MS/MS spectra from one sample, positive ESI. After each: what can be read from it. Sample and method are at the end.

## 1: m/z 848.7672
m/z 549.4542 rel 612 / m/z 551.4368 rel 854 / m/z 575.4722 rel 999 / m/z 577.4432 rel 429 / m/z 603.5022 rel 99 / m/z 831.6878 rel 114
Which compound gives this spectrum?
Tentative composition C53H102NO6+. A better scan would help confirm this. Much of the strong signal is not assigned to this ion. Retention time: 1673 s.

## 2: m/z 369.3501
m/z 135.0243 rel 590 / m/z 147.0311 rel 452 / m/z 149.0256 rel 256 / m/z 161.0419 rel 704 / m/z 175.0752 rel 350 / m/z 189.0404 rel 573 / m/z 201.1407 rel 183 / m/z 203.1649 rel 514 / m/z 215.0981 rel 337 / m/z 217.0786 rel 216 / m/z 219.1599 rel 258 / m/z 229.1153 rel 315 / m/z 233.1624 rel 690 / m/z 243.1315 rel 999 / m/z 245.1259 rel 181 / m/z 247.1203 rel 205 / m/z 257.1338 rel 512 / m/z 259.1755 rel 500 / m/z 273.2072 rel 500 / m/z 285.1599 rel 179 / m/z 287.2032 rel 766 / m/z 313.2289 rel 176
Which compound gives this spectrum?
Tentative composition C27H45+. A better scan would help confirm this. Much of the strong signal is not assigned to this ion. Retention time: 1675 s.

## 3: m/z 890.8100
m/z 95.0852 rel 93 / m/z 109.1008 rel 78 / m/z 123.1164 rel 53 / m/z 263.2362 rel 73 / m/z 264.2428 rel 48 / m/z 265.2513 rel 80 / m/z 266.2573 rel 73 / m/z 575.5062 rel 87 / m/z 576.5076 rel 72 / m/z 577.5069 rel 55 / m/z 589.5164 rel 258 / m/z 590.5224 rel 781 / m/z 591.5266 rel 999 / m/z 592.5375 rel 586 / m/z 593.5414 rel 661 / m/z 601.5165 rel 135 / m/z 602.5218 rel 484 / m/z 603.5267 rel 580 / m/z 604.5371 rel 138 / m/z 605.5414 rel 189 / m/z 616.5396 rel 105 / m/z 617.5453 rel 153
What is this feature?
Ion formula C56H106NO6+; adduct and structure open. The selected precursor is its M+2 isotope peak. Retention time: 1675 s.

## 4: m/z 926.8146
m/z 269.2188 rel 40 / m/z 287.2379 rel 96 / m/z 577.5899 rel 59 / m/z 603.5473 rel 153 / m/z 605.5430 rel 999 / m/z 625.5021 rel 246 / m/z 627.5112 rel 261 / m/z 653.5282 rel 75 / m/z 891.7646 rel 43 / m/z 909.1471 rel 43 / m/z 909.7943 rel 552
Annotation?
Ion formula C59H108NO6+; adduct and structure open. A better scan would help confirm this. Retention time: 1677 s.

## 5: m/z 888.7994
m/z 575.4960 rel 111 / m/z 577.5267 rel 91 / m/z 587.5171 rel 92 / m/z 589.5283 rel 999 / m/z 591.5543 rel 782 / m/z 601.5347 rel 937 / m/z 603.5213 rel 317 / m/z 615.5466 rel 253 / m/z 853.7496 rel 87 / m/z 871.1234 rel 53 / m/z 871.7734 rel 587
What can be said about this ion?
Mass differences fit NH3 to 871.7734. Ion formula C56H106NO6+; adduct and structure open. Retention time: 1677 s.

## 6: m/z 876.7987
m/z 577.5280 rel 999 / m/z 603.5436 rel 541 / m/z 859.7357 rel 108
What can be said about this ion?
Ion formula C55H106NO6+; adduct and structure open. Retention time: 1681 s.

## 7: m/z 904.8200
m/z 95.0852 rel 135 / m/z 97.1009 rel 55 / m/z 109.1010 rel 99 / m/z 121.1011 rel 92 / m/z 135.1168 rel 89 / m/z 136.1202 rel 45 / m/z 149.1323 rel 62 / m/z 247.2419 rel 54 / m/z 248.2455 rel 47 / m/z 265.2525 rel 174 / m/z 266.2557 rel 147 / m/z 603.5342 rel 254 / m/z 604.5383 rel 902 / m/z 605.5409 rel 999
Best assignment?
Tentative composition C57H108NO6+. The selected precursor is its M+2 isotope peak. Retention time: 1681 s.

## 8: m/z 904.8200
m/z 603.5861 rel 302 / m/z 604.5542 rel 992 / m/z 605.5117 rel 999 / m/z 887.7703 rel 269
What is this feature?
Tentative composition C57H108NO6+. The selected precursor is its M+2 isotope peak. Retention time: 1682 s.

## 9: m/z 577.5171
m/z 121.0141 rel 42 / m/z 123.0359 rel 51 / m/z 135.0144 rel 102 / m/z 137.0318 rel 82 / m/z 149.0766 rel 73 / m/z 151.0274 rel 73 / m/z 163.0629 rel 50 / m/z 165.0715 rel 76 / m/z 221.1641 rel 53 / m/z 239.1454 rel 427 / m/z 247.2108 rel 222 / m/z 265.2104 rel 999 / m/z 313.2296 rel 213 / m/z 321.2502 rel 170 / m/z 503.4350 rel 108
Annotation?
Tentative composition C37H69O4+. A better scan would help confirm this. Much of the strong signal is not assigned to this ion. Retention time: 1682 s.

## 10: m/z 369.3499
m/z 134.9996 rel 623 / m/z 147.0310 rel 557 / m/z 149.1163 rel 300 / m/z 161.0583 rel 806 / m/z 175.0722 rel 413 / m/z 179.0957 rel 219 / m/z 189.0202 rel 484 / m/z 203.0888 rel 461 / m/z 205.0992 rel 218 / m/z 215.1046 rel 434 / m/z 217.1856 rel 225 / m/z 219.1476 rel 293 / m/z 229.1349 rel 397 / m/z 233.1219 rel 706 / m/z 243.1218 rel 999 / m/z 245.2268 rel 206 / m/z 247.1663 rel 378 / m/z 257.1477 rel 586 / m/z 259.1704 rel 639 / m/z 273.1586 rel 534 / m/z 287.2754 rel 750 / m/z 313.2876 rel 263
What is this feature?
Mass differences fit C4H8 to 313.2876. Ion formula C27H45+; adduct and structure open. A better scan would help confirm this. Much of the strong signal is not assigned to this ion. Retention time: 1683 s.

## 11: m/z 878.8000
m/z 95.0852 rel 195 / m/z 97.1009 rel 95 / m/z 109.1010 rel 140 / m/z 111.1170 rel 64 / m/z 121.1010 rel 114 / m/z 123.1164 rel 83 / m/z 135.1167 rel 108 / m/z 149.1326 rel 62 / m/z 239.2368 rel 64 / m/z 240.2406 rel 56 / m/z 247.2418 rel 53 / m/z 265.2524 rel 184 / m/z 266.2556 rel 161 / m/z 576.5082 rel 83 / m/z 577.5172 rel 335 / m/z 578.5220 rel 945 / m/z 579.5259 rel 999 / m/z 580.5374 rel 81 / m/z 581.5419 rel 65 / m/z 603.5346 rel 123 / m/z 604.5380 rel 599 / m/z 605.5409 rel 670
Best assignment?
Low-mass fragments fit 135.1167 C10H15+, 121.1010 C9H13+, 109.1010 C8H13+, 97.1009 C7H13+, 95.0852 C7H11+. No confident formula. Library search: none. Retention time: 1687 s.

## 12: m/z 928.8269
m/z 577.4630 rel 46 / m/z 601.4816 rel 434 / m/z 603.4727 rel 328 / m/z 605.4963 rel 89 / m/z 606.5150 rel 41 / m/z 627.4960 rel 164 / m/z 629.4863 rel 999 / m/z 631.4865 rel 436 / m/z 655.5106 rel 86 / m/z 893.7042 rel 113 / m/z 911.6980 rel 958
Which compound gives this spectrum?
Tentative composition C59H110NO6+. Much of the strong signal is not assigned to this ion. Retention time: 1688 s.

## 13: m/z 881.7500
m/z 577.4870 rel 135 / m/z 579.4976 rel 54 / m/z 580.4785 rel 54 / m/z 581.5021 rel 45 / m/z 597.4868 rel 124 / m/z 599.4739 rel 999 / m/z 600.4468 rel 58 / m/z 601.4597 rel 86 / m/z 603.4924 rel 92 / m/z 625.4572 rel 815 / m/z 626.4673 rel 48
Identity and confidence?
Tentative composition C55H102NaO6+. A better scan would help confirm this. Much of the strong signal is not assigned to this ion. Retention time: 1688 s.

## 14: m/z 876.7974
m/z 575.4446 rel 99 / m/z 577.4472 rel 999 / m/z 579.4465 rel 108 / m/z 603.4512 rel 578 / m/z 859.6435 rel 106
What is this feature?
Tentative composition C55H106NO6+. A better scan would help confirm this. Much of the strong signal is not assigned to this ion. Retention time: 1689 s.

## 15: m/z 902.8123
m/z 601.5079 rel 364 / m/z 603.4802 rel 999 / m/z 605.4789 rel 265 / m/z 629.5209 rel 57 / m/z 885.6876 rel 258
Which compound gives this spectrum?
Tentative composition C57H108NO6+. Retention time: 1690 s.

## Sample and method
Instrument: LTQ Velos ETD
Run type: pooled QC
Method: LC-MS/MS lipidomics, positive mode
Title: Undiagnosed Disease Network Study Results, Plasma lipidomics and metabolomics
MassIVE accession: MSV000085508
